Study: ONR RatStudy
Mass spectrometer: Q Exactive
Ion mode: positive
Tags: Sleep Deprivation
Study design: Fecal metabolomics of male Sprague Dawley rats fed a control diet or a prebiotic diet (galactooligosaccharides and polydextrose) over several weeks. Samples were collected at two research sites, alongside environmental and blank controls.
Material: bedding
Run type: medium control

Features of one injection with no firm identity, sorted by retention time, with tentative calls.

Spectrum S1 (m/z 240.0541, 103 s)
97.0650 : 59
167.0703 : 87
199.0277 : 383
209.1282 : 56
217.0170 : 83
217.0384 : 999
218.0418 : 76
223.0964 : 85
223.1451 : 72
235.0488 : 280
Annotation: Reads as metal adduct ion. Estimated probability 0.58.

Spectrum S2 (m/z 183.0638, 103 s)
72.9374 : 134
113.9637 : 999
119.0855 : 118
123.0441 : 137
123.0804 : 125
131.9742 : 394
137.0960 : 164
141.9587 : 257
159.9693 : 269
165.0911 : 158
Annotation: Ion C9H11O4+, likely [M+H]+ of C9H10O4; structure open. Some main peaks are unassigned, so the spectrum may be mixed.

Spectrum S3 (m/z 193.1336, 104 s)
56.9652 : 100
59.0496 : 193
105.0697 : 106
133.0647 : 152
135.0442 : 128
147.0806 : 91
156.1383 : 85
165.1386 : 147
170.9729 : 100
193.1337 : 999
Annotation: Ion C11H17N2O+, likely [M+H]+ of C11H16N2O; structure open.

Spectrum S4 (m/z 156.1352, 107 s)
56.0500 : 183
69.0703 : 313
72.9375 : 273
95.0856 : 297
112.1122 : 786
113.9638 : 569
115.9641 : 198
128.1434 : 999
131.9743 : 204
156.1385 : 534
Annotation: By mass alone: 112.1122 C7H14N+. No formula scored well. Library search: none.

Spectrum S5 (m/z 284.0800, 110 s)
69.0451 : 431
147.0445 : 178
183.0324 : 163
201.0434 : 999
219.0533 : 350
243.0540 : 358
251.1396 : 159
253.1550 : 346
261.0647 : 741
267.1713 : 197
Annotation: By mass alone: 69.0451 C3H5N2+. No formula scored well. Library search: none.

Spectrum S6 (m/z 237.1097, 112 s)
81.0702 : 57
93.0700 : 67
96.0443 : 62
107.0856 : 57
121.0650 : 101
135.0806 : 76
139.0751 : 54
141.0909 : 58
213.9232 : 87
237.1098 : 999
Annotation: Tentative composition C11H18NaO4+. This ion alone may not settle the call. Estimated probability 0.59.
Assigned peaks: 237.1098 C11H18NaO4+ (precursor); 141.0909 C8H13O2+ (C3H5NaO2 lost); 139.0751 C8H11O2+ (C3H7NaO2 lost); 135.0806 C9H11O+; 121.0650 C8H9O+; 107.0856 C8H11+; 93.0700 C7H9+; 81.0702 C6H9+

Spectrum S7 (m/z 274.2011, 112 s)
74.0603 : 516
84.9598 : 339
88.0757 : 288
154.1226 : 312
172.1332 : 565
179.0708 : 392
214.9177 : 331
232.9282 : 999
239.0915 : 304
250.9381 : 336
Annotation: Tentative composition C14H28NO4+.

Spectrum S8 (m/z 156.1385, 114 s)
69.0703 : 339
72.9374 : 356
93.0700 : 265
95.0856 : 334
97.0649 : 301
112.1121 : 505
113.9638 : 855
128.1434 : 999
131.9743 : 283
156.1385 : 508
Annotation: Ion C9H18NO+, likely [M+H]+ of C9H17NO; structure open. Estimated probability 0.80.
Assigned peaks: 156.1385 C9H18NO+ (precursor); 128.1434 C8H18N+ (CO lost); 112.1121 C7H14N+ (C2H4O lost); 97.0649 C6H9O+ (C3H9N lost); 95.0856 C7H11+ (C2H7NO lost); 93.0700 C7H9+ (C2H9NO lost); 69.0703 C5H9+ (C4H9NO lost)
